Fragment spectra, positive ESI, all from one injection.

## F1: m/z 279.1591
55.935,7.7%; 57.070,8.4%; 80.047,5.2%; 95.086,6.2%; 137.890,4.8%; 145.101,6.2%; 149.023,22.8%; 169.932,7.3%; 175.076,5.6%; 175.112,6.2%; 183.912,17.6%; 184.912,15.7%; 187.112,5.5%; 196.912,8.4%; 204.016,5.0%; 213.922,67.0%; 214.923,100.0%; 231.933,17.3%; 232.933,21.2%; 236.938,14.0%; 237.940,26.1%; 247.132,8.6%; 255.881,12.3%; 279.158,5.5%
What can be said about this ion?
C16H23O4+; most likely C16H22O4 as [M+H]+. No structure assigned. Some main peaks are unassigned, so the spectrum may be mixed. Retention time: 9.5 min.

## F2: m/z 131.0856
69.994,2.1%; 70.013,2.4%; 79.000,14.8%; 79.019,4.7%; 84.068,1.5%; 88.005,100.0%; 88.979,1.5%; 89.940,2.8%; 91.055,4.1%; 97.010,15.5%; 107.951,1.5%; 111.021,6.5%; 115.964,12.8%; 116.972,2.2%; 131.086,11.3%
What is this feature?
Best ion formula, uncertain: C10H11+. Some main peaks are unassigned, so the spectrum may be mixed. Retention time: 10.4 min.

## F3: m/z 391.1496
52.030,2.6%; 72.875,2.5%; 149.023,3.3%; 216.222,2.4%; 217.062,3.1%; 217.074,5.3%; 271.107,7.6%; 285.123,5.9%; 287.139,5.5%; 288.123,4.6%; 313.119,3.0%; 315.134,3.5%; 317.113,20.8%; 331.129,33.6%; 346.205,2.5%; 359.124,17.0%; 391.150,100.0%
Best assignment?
Best ion formula, uncertain: C19H23N2O7+. Retention time: 9.7 min.
Annotated peaks: 149.023: C8H5O3+; 217.062: C11H9N2O3+; 217.074: C12H11NO3+•; 271.107: C15H15N2O3+; 285.123: C16H17N2O3+; 287.139: C16H19N2O3+; 288.123: C16H18NO4+; 313.119: C17H17N2O4+; 315.134: C17H19N2O4+; 317.113: C16H17N2O5+; 331.129: C17H19N2O5+; 359.124: C18H19N2O6+; 391.150: precursor

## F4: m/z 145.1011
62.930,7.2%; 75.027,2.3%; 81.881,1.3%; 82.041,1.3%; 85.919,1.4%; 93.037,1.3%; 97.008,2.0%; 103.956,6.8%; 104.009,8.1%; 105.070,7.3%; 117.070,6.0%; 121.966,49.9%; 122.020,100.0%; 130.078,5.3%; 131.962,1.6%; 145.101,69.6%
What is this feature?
Best ion formula, uncertain: C11H13+. The call may need more than this one scan. Some main peaks are unassigned, so the spectrum may be mixed. Retention time: 9.9 min.

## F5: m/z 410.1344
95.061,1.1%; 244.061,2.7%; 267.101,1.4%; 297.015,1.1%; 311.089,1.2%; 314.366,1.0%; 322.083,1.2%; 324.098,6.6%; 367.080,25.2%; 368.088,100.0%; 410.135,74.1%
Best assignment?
Precursor loses C3H6 to 368.088. Tentative formulas, best first: C21H20N3O6+, score 0.82. The first would be C21H19N3O6 as [M+H]+. Under C21H20N3O6+: peaks explained: 368.088 C18H14N3O6+, 324.098 C17H14N3O4+. Retention time: 10.5 min.

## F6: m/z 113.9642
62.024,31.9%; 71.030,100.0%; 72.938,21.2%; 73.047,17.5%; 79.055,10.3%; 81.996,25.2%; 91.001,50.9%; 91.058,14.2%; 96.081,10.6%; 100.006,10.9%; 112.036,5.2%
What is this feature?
Unassigned. Retention time: 9.6 min.

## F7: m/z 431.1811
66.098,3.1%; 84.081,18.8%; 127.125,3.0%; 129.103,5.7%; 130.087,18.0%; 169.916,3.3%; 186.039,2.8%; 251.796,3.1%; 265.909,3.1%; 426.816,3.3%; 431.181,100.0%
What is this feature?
Small ions: 130.087 C6H12NO2+, 129.103 C6H13N2O+, 84.081 C5H10N+. Tentative formulas, best first: C22H27N2O7+, score 0.49. Retention time: 10.3 min.

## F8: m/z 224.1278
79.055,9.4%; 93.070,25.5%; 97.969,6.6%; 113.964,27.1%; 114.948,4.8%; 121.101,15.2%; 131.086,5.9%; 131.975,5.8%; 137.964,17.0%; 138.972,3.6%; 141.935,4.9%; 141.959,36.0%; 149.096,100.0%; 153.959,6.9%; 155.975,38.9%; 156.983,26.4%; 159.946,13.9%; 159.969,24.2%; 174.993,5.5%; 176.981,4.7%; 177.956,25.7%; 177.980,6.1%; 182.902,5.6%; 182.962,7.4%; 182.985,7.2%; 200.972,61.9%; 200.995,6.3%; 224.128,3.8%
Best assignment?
The ion is C12H18NO3+. Some main peaks are unassigned, so the spectrum may be mixed. Retention time: 10.6 min.

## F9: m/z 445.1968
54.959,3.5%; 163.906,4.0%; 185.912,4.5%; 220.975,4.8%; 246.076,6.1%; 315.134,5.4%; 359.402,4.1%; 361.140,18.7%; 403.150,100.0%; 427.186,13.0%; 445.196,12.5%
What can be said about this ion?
Precursor loses H2O to 427.186, C3H6 to 403.150. Tentative formulas, best first: C23H29N2O7+, score 0.85. The first would be C23H28N2O7 as [M+H]+. Under C23H29N2O7+: main product ions: 427.186 C23H27N2O6+, 403.150 C20H23N2O7+, 361.140 C18H21N2O6+, 315.134 C17H19N2O4+, 246.076 C13H12NO4+. Retention time: 10.6 min.

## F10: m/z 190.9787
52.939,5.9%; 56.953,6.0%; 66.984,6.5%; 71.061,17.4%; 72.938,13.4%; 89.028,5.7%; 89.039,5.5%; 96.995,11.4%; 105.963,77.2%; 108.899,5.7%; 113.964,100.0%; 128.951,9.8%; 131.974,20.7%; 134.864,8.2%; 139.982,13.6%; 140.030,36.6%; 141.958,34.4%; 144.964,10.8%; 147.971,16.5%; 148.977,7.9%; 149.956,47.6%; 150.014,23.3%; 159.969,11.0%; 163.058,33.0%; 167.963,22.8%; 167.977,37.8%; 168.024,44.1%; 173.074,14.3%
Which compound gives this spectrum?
Reads as inorganic or metal-containing ion. Retention time: 10.0 min.

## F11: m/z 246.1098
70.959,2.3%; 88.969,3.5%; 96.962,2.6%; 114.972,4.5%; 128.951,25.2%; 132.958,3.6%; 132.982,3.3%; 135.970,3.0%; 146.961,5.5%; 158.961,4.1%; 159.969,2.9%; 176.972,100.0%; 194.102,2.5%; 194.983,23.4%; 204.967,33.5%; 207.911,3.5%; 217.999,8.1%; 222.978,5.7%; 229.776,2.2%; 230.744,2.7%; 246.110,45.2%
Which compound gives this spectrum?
The ion is C12H17NNaO3+. This ion alone may not settle the call. Some main peaks are unassigned, so the spectrum may be mixed. Retention time: 10.3 min.

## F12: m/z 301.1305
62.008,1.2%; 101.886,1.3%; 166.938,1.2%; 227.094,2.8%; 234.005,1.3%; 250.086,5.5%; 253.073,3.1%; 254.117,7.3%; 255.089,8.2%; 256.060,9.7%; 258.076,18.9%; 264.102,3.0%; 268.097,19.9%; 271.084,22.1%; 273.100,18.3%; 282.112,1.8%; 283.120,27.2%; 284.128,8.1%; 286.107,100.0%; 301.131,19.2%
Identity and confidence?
C15H17N4O3+; most likely C15H16N4O3 as [M+H]+. No structure assigned. Retention time: 10.7 min.
Annotated peaks: 255.089: C13H11N4O2+; 258.076: C12H10N4O3+•; 268.097: C14H12N4O2+•; 271.084: C13H11N4O3+; 273.100: C13H13N4O3+; 283.120: C15H15N4O2+; 286.107: C14H14N4O3+•; 301.131: precursor

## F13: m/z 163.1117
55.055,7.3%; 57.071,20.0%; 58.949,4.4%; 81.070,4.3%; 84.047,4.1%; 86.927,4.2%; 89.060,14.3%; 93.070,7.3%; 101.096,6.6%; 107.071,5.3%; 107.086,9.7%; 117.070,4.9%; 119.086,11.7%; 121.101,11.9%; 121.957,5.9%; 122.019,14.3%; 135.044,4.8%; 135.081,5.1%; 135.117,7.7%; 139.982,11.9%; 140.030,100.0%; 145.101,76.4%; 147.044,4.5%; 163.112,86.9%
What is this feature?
The ion is C11H15O+. Retention time: 10.4 min.

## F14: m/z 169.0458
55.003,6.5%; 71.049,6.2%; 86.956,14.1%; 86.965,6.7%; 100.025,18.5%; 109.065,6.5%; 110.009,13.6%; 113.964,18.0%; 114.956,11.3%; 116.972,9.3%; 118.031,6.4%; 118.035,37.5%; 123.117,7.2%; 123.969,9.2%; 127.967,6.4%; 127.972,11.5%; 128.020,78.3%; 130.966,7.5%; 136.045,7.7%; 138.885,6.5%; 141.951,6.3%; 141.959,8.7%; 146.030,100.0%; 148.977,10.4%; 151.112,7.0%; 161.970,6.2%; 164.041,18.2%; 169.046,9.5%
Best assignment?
Small ions: 71.049 C4H7O+. Retention time: 10.7 min.

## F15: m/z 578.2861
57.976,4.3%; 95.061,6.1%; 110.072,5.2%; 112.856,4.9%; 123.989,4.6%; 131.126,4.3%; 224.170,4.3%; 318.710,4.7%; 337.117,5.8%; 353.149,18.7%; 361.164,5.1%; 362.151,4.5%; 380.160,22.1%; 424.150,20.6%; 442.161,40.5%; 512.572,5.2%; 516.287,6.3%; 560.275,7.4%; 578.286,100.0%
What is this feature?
Tentative formulas, best first: C32H40N3O7+, score 0.54. The first would be C32H39N3O7 as [M+H]+. Under C32H40N3O7+: fragment formulas: 560.275 C32H38N3O6+, 516.287 C31H38N3O4+, 442.161 C22H24N3O7+, 424.150 C22H22N3O6+, 380.160 C21H22N3O4+, 362.151 C21H20N3O3+, 353.149 C20H21N2O4+, 110.072 C5H8N3+, 95.061 C5H7N2+. Retention time: 10.3 min.

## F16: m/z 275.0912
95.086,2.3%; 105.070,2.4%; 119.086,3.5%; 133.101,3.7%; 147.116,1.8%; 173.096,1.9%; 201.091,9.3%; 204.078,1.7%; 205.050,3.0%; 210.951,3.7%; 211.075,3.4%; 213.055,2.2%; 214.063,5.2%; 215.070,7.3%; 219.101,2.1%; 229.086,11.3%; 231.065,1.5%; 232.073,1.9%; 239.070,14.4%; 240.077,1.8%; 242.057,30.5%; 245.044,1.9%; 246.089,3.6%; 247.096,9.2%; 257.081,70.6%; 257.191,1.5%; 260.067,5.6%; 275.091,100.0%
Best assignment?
The ion is C15H15O5+. This scan alone may not settle the call. Retention time: 10.7 min.
Annotated peaks: 119.086: C9H11+; 201.091: C13H13O2+; 205.050: C11H9O4+; 211.075: C14H11O2+; 215.070: C13H11O3+; 229.086: C14H13O3+; 239.070: C15H11O3+; 242.057: C14H10O4+•; 247.096: C14H15O4+; 257.081: C15H13O4+; 275.091: precursor

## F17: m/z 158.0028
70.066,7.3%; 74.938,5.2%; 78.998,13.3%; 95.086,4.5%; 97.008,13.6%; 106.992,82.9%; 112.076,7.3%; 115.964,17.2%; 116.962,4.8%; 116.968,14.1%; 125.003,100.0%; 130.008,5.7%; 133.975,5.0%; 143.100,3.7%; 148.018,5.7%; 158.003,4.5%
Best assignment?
Unassigned. Retention time: 9.6 min.

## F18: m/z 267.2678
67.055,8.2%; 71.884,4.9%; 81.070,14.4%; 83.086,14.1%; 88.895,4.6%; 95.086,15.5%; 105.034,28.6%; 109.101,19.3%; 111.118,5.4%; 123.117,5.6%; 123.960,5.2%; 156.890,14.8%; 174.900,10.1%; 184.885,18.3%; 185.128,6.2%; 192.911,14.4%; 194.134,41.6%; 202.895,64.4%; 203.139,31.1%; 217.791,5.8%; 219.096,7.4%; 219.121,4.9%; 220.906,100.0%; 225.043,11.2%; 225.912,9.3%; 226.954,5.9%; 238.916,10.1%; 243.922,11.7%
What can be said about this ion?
Best ion formula, uncertain: C18H35O+. The call may need more than this one scan. Some main peaks are unassigned, so the spectrum may be mixed. Retention time: 10.6 min.

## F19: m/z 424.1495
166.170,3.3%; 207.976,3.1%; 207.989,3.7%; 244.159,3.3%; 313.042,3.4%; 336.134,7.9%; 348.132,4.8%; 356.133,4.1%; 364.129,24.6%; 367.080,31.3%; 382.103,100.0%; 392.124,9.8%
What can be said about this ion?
Precursor loses C3H6 to 382.103, C2H4O2 to 364.129. Retention time: 10.0 min.

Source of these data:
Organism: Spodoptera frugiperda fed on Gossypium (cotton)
Mass spectrometer: Q Exactive
Preparation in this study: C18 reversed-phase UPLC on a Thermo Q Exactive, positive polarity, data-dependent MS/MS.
Material: larval midgut content
Method: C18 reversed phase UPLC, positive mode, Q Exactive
Dataset: Massive Cotton pos gutcontent faeces
